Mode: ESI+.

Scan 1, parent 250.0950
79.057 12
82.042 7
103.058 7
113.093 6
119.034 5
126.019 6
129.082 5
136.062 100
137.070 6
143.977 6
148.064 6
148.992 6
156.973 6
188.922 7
Likely formula C10H11N5O3 ([M+H]+, ion C10H12N5O3+). This scan alone may not settle the call. Observed at 0.7 min.
Fragment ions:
  148.064 = C6H6N5+
  136.062 = C5H6N5+
  82.042 = C3H4N3+

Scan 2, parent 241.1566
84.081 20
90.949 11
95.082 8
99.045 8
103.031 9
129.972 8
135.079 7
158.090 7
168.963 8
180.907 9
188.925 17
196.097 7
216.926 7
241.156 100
Tentative composition C12H21N2O3+. This scan alone may not settle the call. Observed at 0.7 min.

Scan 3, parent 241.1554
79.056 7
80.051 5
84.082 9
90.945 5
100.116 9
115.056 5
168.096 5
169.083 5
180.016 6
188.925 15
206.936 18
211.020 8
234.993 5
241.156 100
Tentative composition C12H21N2O3+. This scan alone may not settle the call. Observed at 0.7 min.

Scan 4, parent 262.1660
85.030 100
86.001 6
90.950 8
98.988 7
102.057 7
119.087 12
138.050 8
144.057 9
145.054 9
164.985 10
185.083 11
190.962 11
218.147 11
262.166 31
Tentative composition C12H24NO5+. This scan alone may not settle the call. Observed at 0.7 min.
Fragment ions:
  262.166 = precursor
  185.083 = C9H13O4+ (loss of C3H11NO)
  119.087 = C9H11+
  102.057 = C4H8NO2+
  85.030 = C4H5O2+

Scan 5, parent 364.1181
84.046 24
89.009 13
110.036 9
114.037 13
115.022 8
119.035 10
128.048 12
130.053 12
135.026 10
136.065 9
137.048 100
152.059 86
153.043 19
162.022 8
By mass alone: 84.046 C4H6NO+. Formula candidates: C13H22N3O7S+, score 0.11. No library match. Observed at 0.7 min.

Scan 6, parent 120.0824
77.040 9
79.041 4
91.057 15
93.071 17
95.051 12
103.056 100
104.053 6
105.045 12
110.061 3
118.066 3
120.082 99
Precursor loses NH3 to 103.056. By mass alone: 103.056 C8H7+, 93.071 C7H9+, 77.040 C6H5+. No confident formula. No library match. Observed at 0.9 min.

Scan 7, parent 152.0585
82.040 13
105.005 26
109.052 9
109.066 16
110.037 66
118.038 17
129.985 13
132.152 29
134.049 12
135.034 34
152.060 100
Precursor loses NH3 to 135.034, H2O to 134.049. By mass alone: 82.040 C3H4N3+. No confident formula. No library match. Observed at 0.7 min.

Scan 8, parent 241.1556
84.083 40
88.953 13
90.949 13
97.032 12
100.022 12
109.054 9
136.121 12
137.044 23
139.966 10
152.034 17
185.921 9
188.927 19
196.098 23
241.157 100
Tentative composition C12H21N2O3+. This scan alone may not settle the call. Observed at 0.7 min.

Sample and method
Species: Mus musculus
Mass spectrometer: maXis
Study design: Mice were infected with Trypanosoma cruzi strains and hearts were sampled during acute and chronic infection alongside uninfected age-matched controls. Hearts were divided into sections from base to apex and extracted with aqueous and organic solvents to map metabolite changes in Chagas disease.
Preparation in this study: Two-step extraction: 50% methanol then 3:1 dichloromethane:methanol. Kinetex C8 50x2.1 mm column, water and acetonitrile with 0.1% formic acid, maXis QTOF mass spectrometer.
Material: heart tissue
Health: uninfected control
Dataset: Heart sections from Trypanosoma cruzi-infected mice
